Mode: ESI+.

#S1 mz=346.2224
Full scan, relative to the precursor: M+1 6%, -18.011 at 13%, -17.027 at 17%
113.0597	999	C6H9O2+
145.0044	860
99.0806	816	C6H11O+
259.9440	720
-> Ion formula probably C17H32NO6+. A better scan would help confirm this. Confidence 0.86. tR 4.6 min. Collision energy 30.

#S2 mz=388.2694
88.1120	999	C5H14N+
90.1199	198
189.1297	187
325.1570	185
111.0811	185	C7H11O+
151.9955	163
-> Ion formula probably C20H38NO6+. Confidence 0.58. The spectrum may be mixed. tR 4.6 min. Collision energy 30.

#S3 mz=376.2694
88.1120	999	C5H14N+
99.0439	515	C5H7O2+
113.0600	423	C6H9O2+
97.0648	422	C6H9O+
288.9197	346
174.8831	334
121.8967	333
267.3268	309
70.0320	296
-> Ion formula probably C19H38NO6+. Confidence 0.51. The spectrum may be mixed. tR 4.6 min. Collision energy 30.

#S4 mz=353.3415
83.0854	999	C6H11+
141.1275	945	C9H17O+
123.1164	910	C9H15+
109.1014	730	C8H13+
94.9833	544
-> Ion formula probably C23H45O2+. Confidence 0.90. The spectrum may be mixed. tR 4.6 min. Collision energy 30.
Ranked candidates for C23H44O2 [M+H]+: 15% (1,3-dibutoxy-2-cyclohexylpropan-2-yl)cyclohexane, CCCCOCC(COCCCC)(C1CCCCC1)C1CCCCC1; 4% 4,6-Tricosanedione, CCCCCCCCCCCCCCCCCC(=O)CC(=O)CCC; 81% none of these

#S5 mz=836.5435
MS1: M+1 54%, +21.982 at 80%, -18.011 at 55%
184.0732	999	C5H15NO4P+
185.0774	25
124.9997	20
-> [M+H]+ of C46H78NO10P; a weak lead is CCCc1oc(CCCCCCCCC(=O)OCC(COP(=O)([O-])OCC[N+](C)(C)C)OC(=O)CCCC=CCC=CCC=CCC=CCCCCCO)c(C)c1C or something close to it. Class: Glycerophospholipids. Confidence 0.52. tR 4.6 min. Collision energy 30.

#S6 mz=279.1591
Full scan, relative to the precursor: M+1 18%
149.0231	999	C8H5O3+
57.0698	32
58.9410	23
279.1580	22	C16H23O4+ precursor
200.0777	20
-> Ion C16H23O4+, likely [M+H]+ of C16H22O4; structure open. Class: Benzene and substituted derivatives. Confidence 0.75. tR 4.6 min. Collision energy 30.
Ranked candidates for C16H22O4 [M+H]+: 26% Diisobutyl phthalate, CC(C)COC(=O)c1ccccc1C(=O)OCC(C)C; 10% Dibutyl phthalate, CCCCOC(=O)c1ccccc1C(=O)OCCCC; 3% Octyl hydrogen phthalate, CCCCCCCCOC(=O)c1ccccc1C(=O)O; 61% none of these

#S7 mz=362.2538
99.0430	999	C5H7O2+
97.0651	926	C6H9O+
113.0597	781	C6H9O2+
332.9891	745
-> Ion formula probably C18H36NO6+. A better scan would help confirm this. Confidence 0.86. The spectrum may be mixed. tR 4.6 min. Collision energy 30.

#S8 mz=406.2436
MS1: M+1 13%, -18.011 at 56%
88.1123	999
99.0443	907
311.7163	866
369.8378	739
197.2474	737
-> Ion formula probably C19H36NO8+. A better scan would help confirm this. Much of the strong signal is not assigned to this ion. tR 4.6 min. Collision energy 30.

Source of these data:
Species: Caenorhabditis elegans
Acquired on: Thermo Orbitrap ID-X Tribrid
Sample metadata: genotype: wild type; time: day 1 adult; method: positive mode lipidomics, C18; material: whole worms (day 1 adults); medium: NGM plates with OP50, 51 mM NaCl; chromatography: Reversed phase; Thermo Accucore Vanquish C18+ UHPLC (100 x 2.1mm, 1.5um)
Title: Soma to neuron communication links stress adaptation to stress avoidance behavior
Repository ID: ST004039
